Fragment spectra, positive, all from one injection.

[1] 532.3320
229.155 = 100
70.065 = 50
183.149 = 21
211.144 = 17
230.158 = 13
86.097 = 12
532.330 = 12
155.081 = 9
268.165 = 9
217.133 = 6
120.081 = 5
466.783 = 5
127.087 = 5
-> By mass alone: 155.081 C7H11N2O2+, 86.097 C5H12N+, 70.065 C4H8N+. Commonly read as 70.065 (proline immonium), though other structures fit. Elutes at 7.6 min.

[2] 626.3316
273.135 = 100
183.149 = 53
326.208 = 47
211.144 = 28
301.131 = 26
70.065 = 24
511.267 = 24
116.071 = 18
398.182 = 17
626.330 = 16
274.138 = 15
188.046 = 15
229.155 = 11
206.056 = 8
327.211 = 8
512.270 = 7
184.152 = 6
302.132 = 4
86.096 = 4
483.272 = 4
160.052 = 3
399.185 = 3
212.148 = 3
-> C31H44N7O7+; most likely C31H43N7O7 as [M+H]+. No structure assigned. Estimated probability 0.75. Elutes at 7.3 min.
Assigned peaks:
- m/z 70.065 C4H8N+
- m/z 116.071 C5H10NO2+
- m/z 188.046 C9H6N3O2+
- m/z 206.056 C9H8N3O3+
- m/z 229.155 C11H21N2O3+
- m/z 273.135 C14H17N4O2+
- m/z 398.182 C20H24N5O4+
- m/z 626.330 precursor

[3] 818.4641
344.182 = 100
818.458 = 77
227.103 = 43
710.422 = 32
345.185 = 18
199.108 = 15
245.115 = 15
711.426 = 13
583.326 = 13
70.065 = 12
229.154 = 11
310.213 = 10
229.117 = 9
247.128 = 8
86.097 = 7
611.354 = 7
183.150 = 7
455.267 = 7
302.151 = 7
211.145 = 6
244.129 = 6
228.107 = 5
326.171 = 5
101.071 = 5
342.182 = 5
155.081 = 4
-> By mass alone: 86.097 C5H12N+, 70.065 C4H8N+. Elutes at 7.8 min.

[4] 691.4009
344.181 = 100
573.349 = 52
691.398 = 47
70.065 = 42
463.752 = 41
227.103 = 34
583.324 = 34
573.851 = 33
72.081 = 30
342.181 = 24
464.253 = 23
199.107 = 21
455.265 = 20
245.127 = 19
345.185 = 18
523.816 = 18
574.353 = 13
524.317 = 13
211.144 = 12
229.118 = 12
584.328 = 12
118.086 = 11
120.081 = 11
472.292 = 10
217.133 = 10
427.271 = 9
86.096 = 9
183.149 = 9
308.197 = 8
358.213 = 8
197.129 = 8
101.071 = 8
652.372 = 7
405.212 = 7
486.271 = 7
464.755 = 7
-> By mass alone: 118.086 C5H12NO2+, 101.071 C4H9N2O+, 86.096 C5H12N+, 72.081 C4H10N+, 70.065 C4H8N+. Commonly read as 70.065 (proline immonium), though other structures fit. Elutes at 7.4 min.

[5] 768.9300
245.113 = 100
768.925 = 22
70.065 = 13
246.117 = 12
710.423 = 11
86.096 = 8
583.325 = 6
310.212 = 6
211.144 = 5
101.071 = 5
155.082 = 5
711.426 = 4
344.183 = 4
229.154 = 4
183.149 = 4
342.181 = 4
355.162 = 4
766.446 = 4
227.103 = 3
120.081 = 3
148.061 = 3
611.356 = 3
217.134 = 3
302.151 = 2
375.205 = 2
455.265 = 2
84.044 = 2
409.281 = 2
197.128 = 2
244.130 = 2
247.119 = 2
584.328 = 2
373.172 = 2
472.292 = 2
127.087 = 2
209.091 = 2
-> By mass alone: 101.071 C4H9N2O+, 86.096 C5H12N+, 70.065 C4H8N+. Elutes at 7.6 min.

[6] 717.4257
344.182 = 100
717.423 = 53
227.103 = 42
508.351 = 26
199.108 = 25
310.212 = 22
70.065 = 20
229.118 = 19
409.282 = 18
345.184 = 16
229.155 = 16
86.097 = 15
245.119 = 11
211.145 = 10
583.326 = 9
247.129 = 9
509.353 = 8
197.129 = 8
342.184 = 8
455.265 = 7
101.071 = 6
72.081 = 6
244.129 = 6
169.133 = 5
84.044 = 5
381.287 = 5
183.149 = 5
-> By mass alone: 169.133 C9H17N2O+, 101.071 C4H9N2O+, 86.097 C5H12N+, 84.044 C4H6NO+, 72.081 C4H10N+, 70.065 C4H8N+. Commonly read as 86.097 (leucine or isoleucine immonium), 70.065 (proline immonium), though other structures fit. Elutes at 7.2 min.

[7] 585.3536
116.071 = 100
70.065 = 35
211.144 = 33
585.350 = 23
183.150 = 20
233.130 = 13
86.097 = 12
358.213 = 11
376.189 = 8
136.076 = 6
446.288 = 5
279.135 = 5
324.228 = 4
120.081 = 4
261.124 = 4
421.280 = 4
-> By mass alone: 136.076 C8H10NO+, 116.071 C5H10NO2+, 86.097 C5H12N+, 70.065 C4H8N+. Commonly read as 70.065 (proline immonium), though other structures fit. Elutes at 8.0 min.

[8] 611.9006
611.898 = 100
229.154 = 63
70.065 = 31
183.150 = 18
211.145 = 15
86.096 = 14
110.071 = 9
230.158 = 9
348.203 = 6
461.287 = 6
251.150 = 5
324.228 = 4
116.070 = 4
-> By mass alone: 116.070 C5H10NO2+, 110.071 C5H8N3+, 86.096 C5H12N+, 70.065 C4H8N+. Commonly read as 86.096 (leucine or isoleucine immonium), 70.065 (proline immonium), though other structures fit. Elutes at 7.5 min.

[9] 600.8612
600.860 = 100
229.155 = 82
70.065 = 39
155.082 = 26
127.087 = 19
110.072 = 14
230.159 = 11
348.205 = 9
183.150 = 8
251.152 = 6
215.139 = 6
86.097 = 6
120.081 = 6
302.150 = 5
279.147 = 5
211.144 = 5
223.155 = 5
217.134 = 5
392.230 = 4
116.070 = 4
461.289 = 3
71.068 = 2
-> By mass alone: 127.087 C6H11N2O+, 116.070 C5H10NO2+, 86.097 C5H12N+, 70.065 C4H8N+. Commonly read as 70.065 (proline immonium), though other structures fit. Elutes at 7.2 min.

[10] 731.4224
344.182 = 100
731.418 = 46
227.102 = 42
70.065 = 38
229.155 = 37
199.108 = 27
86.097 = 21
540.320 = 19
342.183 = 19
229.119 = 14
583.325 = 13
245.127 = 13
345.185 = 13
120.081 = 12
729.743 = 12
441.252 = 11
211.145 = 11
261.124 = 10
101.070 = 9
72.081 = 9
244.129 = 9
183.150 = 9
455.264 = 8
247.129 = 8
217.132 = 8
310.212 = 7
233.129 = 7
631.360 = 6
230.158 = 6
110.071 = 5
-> By mass alone: 101.070 C4H9N2O+, 86.097 C5H12N+, 72.081 C4H10N+, 70.065 C4H8N+. Commonly read as 86.097 (leucine or isoleucine immonium), 70.065 (proline immonium), though other structures fit. Elutes at 7.4 min.

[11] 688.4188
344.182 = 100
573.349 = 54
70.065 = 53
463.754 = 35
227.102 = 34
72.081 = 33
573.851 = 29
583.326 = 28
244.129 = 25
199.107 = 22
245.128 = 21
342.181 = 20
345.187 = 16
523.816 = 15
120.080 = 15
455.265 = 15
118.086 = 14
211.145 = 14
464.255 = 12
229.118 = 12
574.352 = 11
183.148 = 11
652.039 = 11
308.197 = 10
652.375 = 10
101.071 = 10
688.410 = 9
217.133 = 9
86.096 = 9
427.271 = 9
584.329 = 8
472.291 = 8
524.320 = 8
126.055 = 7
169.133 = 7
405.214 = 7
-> By mass alone: 169.133 C9H17N2O+, 126.055 C6H8NO2+, 118.086 C5H12NO2+, 101.071 C4H9N2O+, 86.096 C5H12N+, 72.081 C4H10N+, 70.065 C4H8N+. Commonly read as 70.065 (proline immonium), though other structures fit. Elutes at 7.5 min.

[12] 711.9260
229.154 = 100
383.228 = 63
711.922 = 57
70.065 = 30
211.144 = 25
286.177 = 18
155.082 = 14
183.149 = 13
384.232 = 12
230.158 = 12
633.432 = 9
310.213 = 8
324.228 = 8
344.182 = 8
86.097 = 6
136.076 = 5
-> By mass alone: 86.097 C5H12N+, 70.065 C4H8N+. Commonly read as 70.065 (proline immonium), though other structures fit. Elutes at 7.9 min.

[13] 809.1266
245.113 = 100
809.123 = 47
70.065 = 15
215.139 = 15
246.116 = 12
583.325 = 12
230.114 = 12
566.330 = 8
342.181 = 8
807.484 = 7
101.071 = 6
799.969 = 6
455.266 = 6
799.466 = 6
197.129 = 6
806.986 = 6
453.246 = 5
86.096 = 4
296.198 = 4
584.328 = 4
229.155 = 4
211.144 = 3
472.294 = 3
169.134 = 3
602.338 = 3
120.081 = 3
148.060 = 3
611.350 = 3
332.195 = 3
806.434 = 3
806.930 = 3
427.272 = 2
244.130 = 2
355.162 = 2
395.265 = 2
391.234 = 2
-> By mass alone: 101.071 C4H9N2O+, 70.065 C4H8N+. Commonly read as 70.065 (proline immonium), though other structures fit. Elutes at 7.2 min.

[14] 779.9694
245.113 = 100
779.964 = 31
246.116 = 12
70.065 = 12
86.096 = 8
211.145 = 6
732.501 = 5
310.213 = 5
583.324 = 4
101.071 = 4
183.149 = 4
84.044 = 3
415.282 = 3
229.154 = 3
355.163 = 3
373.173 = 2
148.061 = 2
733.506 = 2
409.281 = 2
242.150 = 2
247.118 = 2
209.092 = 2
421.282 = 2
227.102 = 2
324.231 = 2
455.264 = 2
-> By mass alone: 86.096 C5H12N+, 70.065 C4H8N+. Elutes at 7.9 min.

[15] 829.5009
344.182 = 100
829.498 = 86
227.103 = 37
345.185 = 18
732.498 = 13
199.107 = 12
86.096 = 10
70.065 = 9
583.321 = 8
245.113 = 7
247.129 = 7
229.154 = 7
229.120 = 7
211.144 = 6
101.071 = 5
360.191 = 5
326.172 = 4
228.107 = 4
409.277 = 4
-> By mass alone: 101.071 C4H9N2O+, 86.096 C5H12N+, 70.065 C4H8N+. Elutes at 8.2 min.

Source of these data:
Species: Burkholderia
Mass spectrometer: impact
Preparation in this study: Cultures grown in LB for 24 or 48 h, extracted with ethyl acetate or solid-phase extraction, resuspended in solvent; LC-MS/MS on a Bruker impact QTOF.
Sample metadata: medium: LB; strain: Burkholderia multivorans CF-2; extract: solid-phase extraction; time: 24 h
Project: Burkholderia trimethoprim LB
MassIVE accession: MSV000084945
